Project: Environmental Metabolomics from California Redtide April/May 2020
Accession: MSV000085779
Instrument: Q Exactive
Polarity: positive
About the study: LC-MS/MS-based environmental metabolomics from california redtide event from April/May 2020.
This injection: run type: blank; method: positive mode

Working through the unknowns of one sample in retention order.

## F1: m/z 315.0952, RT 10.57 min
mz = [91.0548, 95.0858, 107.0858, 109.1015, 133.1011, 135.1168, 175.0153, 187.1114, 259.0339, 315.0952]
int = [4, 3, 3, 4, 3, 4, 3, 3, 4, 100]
Neutral losses: C4H8 to 259.0339. By mass alone: 135.1168 C10H15+, 133.1011 C10H13+, 109.1015 C8H13+, 107.0858 C8H11+, 95.0858 C7H11+, 91.0548 C7H7+. Possible markers: 91.0548 (benzyl or tropylium). Candidate ion formulas, none certain: C15H24BrO2+ (score 0.14, explains 76%). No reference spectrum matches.

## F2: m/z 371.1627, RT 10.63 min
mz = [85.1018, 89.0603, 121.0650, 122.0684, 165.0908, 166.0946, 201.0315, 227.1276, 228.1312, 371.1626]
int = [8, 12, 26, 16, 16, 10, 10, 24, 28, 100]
By mass alone: 121.0650 C8H9O+, 89.0603 C4H9O2+, 85.1018 C6H13+. Possible markers: 89.0603 (polyethylene glycol unit). No formula scored well. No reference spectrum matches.

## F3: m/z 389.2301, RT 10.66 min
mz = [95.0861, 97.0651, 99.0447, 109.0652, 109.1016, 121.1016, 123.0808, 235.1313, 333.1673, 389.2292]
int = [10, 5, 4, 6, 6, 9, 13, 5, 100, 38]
ion = ["C7H11+", "C6H9O+", "C5H7O2+", "C7H9O+", "C8H13+", "", "", "C12H20NaO3+", "C17H26NaO5+ (C4H8 lost)", "precursor"]
Ion C21H34NaO5+, likely [M+Na]+ of C21H34O5; structure open. Confidence 0.77.

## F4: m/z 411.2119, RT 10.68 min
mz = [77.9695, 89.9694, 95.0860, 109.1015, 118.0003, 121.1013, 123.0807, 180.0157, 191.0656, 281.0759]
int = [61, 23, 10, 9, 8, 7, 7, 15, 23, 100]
By mass alone: 109.1015 C8H13+, 95.0860 C7H11+. No formula scored well. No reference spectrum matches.

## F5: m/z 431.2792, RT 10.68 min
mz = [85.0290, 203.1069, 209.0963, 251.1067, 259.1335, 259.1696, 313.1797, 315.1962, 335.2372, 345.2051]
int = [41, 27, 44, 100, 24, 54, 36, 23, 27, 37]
ion = ["C4H5O2+", "C13H15O2+", "C15H13O+", "", "C16H19O3+", "C17H23O2+", "C20H25O3+", "C20H27O3+", "C24H31O+ (C2H8O4 lost)", ""]
Best ion formula, uncertain: C26H39O5+. Confidence 0.56.

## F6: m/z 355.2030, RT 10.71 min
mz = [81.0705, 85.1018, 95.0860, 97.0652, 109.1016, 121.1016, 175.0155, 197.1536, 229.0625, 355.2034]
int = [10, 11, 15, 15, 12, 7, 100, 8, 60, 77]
ion = ["C6H9+", "C6H13+", "C7H11+", "C6H9O+", "C8H13+", "", "C6H8O4P+", "", "C10H14O4P+", "precursor"]
Ion C19H32O4P+, likely [M+H]+ of C19H31O4P; structure open. Likely class: Organic phosphoric acids and derivatives. This scan alone may not settle the call. Confidence 0.84.

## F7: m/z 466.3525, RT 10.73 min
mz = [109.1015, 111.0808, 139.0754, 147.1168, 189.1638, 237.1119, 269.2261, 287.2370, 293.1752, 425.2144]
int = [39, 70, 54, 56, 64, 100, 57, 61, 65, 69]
ion = ["C8H13+", "C7H11O+", "C8H11O2+", "C11H15+", "C14H21+", "C13H17O4+", "", "C20H31O+", "C17H25O4+", ""]
Ion C27H48NO5+, likely [M+NH4]+ of C27H44O5; structure open. Confidence 0.87.

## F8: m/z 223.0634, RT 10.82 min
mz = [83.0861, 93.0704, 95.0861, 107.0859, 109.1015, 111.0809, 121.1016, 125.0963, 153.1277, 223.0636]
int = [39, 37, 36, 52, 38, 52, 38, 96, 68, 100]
By mass alone: 125.0963 C8H13O+, 111.0809 C7H11O+, 107.0859 C8H11+, 95.0861 C7H11+, 93.0704 C7H9+, 83.0861 C6H11+. No formula scored well. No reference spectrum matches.

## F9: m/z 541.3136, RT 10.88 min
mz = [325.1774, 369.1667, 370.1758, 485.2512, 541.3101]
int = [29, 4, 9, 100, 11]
Candidate ion formulas, none certain: C27H45N2O9+ (score 0.09, explains 100%). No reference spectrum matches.

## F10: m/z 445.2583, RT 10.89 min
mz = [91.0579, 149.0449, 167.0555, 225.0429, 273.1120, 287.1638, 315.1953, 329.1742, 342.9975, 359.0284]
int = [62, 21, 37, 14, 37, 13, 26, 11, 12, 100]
Reads as siloxane background ion. Confidence 0.95.

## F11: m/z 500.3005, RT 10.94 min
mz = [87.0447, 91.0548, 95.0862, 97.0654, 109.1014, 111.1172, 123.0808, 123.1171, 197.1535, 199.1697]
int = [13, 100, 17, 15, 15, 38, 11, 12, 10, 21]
ion = ["C4H7O2+", "C7H7+", "C7H11+", "C6H9O+", "C8H13+", "C8H15+", "", "C9H15+", "C12H21O2+", "C12H23O2+"]
Ion C29H42NO6+, likely [M+NH4]+ of C29H38O6; structure open. Confidence 0.87.

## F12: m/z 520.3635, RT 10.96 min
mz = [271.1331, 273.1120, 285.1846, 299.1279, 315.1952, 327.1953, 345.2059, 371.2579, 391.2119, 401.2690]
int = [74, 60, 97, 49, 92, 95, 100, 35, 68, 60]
Ion C30H50NO6+, likely [M+NH4]+ of C30H46O6; structure open.

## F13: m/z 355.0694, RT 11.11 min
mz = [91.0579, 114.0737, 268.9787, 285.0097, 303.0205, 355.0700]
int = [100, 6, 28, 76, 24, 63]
Reads as siloxane background ion. Confidence 0.95.

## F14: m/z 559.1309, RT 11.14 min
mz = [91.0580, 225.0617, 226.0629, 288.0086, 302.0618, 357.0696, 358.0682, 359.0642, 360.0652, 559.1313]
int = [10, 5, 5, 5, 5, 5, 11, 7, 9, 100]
No formula scored well. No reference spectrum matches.

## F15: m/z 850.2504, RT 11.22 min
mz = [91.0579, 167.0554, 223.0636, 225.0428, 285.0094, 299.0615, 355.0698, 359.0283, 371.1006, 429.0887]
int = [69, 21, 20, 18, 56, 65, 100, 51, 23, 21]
Reads as siloxane background ion. Confidence 0.95.

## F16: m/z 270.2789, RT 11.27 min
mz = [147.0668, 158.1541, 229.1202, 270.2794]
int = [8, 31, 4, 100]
ion = ["", "C9H20NO+", "", "precursor"]
Ion C17H36NO+, likely [M+H]+ of C17H35NO; structure open. This scan alone may not settle the call. Confidence 0.87.
Ranked candidates for C17H35NO [M+H]+: N-dodecylpentanamide, CCCCCCCCCCCCNC(=O)CCCC: 0.24; something else: 0.76

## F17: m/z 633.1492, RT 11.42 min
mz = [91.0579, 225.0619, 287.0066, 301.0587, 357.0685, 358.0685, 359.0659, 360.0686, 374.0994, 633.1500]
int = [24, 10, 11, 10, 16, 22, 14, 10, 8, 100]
No formula scored well. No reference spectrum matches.

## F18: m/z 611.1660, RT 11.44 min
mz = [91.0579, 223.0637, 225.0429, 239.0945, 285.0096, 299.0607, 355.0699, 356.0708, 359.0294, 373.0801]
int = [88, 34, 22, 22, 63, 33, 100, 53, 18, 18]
Reads as siloxane background ion. Confidence 0.95.

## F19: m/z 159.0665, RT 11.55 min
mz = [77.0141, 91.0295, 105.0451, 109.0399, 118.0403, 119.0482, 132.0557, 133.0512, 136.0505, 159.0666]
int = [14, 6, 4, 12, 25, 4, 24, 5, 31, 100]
ion = ["C4HN2+ (C4H6N2 lost)", "C5H3N2+ (C3H4N2 lost)", "C6H5N2+ (C2H2N2 lost)", "", "C6H4N3+ (C2H3N lost)", "C6H5N3+•", "C7H6N3+ (HCN lost)", "C6H5N4+ (C2H2 lost)", "", "precursor"]
The ion is C8H7N4+. Confidence 0.94.

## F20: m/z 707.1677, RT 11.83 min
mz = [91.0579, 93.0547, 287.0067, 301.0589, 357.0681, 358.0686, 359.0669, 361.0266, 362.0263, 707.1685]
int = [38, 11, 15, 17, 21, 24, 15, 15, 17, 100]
By mass alone: 93.0547 C3H9O3+. No formula scored well. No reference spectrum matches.

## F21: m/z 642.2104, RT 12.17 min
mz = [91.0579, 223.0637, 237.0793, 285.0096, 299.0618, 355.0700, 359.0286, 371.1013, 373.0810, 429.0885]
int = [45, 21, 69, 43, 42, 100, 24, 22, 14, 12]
Reads as siloxane background ion. Confidence 0.95.

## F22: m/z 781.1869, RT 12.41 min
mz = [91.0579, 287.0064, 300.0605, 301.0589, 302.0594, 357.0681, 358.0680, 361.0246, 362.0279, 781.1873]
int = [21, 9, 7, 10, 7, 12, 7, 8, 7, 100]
No formula scored well. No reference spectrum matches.

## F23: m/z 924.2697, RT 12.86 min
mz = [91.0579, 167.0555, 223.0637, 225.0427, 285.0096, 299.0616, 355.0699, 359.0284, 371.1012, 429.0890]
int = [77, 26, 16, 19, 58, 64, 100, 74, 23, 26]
Reads as siloxane background ion. Confidence 0.95.

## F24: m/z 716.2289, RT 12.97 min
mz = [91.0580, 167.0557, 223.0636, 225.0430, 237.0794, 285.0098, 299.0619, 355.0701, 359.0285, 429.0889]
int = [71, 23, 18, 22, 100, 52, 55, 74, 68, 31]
Reads as siloxane background ion. Confidence 0.95.

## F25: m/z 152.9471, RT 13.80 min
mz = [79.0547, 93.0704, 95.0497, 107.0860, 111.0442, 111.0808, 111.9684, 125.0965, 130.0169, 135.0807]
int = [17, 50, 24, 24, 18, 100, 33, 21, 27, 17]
No formula scored well. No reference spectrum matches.
